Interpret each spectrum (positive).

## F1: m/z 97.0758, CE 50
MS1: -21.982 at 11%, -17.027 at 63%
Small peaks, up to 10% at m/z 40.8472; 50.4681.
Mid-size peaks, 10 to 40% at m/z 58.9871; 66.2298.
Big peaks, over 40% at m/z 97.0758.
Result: Ion formula C5H9N2+; adduct and structure open. A better scan would help confirm this. Eluted at 7.0 min.

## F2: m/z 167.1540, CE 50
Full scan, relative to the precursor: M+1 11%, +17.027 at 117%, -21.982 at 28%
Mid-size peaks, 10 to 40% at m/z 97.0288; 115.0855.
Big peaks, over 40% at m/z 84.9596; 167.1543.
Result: Tentative composition C10H19N2+. Some main peaks are unassigned, so the spectrum may be mixed. Eluted at 7.0 min.

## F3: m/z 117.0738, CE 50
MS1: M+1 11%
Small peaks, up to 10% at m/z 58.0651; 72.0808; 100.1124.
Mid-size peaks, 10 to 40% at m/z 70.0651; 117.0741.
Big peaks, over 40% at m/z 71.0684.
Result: Ion formula C5H10NO2+; adduct and structure open. The selected precursor is its M+1 isotope peak. Eluted at 7.0 min.

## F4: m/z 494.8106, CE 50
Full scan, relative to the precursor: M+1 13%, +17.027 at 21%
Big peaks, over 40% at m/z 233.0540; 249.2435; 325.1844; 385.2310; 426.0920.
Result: Reads as inorganic or metal-containing ion. A better scan would help confirm this. Eluted at 7.0 min.

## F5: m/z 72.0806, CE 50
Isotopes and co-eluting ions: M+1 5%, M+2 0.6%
Small peaks, up to 10% at m/z 57.0572.
Big peaks, over 40% at m/z 55.0541 [C4H7+ (NH3 lost)]; 72.0807 [C4H10N+ (precursor)].
Result: Ion formula C4H10N+; adduct and structure open. Eluted at 7.0 min.

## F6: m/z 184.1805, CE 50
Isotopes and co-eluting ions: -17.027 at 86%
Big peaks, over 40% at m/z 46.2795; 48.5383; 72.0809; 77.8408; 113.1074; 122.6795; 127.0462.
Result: Likely formula C10H21N3 ([M+H]+, ion C10H22N3+). Some main peaks are unassigned, so the spectrum may be mixed. Eluted at 7.0 min.

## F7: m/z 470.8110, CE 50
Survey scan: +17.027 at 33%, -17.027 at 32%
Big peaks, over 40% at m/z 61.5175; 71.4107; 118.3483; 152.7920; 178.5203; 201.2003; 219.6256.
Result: Reads as inorganic or metal-containing ion. A better scan would help confirm this. Eluted at 7.0 min.

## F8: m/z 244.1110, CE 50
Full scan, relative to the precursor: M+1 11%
Mid-size peaks, 10 to 40% at m/z 60.0807 [C3H10N+ protonated trimethylamine]; 90.0465 [C7H6+•]; 115.0737; 200.1213 [C9H18N3S+ (CO2 lost)].
Big peaks, over 40% at m/z 126.0247 [C5H6N2S+•]; 141.0484 [C6H9N2S+].
Result: [M+H]+ of C10H17N3O2S, probably S-methyl-ergothioneine, CSc1ncc(CC(C(=O)[O-])[N+](C)(C)C)[nH]1. Eluted at 7.0 min.
Chance of each structure for C10H17N3O2S [M+H]+: S-methyl-ergothioneine, CSc1ncc(CC(C(=O)[O-])[N+](C)(C)C)[nH]1 0.80; something else 0.20

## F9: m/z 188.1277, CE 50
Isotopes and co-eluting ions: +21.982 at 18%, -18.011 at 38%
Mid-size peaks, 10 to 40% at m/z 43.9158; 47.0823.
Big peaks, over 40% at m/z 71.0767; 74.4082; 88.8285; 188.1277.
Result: Ion formula C9H18NO3+; adduct and structure open. A better scan would help confirm this. Some main peaks are unassigned, so the spectrum may be mixed. Eluted at 7.0 min.

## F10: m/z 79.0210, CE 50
Small peaks, up to 10% at m/z 55.4244; 65.2626; 75.8509.
Mid-size peaks, 10 to 40% at m/z 61.0108 [C2H5S+ (H2O lost)]; 63.9976.
Big peaks, over 40% at m/z 79.0212 [C2H7OS+ (precursor)].
Result: Best structure, with high confidence: Dimethyl sulfoxide, C[S+](C)[O-] (C2H6OS, [M+H]+). Eluted at 7.0 min.
Chance of each structure for C2H6OS [M+H]+: Dimethyl sulfoxide, C[S+](C)[O-] 0.90; something else 0.10

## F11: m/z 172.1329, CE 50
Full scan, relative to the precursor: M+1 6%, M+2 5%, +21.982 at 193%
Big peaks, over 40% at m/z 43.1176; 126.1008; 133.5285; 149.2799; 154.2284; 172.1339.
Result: Ion formula C9H18NO2+; adduct and structure open. A better scan would help confirm this. Some main peaks are unassigned, so the spectrum may be mixed. Eluted at 7.0 min.

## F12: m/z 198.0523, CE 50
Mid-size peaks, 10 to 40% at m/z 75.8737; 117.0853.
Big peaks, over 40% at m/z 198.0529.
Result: Ion formula C7H13KNO3+; adduct and structure open. Another ion of the same compound would help confirm this. Eluted at 7.0 min.

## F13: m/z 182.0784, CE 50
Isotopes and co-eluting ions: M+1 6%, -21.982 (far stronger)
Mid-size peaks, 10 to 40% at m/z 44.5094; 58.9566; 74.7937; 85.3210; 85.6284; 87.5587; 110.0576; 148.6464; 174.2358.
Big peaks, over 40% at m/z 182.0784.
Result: Tentative composition C7H13NNaO3+. Eluted at 7.0 min.

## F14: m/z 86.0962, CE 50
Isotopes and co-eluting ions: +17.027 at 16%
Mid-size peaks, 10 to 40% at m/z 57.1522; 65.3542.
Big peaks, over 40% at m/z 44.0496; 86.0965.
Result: Ion formula C5H12N+; adduct and structure open. A better scan would help confirm this. Eluted at 7.0 min.

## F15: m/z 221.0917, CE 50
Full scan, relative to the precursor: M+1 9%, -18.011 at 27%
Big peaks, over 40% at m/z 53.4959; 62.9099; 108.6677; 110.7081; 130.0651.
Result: Ion formula C11H13N2O3+; adduct and structure open. A better scan would help confirm this. Some main peaks are unassigned, so the spectrum may be mixed. Eluted at 7.0 min.

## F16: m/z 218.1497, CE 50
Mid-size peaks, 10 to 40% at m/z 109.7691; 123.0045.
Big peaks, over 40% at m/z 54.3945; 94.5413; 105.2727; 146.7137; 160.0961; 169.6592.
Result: Tentative composition C9H20N3O3+. A better scan would help confirm this. Some main peaks are unassigned, so the spectrum may be mixed. Eluted at 7.0 min.

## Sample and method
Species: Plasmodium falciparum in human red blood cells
MS platform: Thermo Orbitrap Exploris 240
Run details: health: infected; material: red blood cells; time: 12 h; strain: PfD7-GFP; dose: 41 µM; chromatography: HILIC; Atlantis Premier BEH Z-HILIC (100 x 2.1mm, 1.7um)
Title: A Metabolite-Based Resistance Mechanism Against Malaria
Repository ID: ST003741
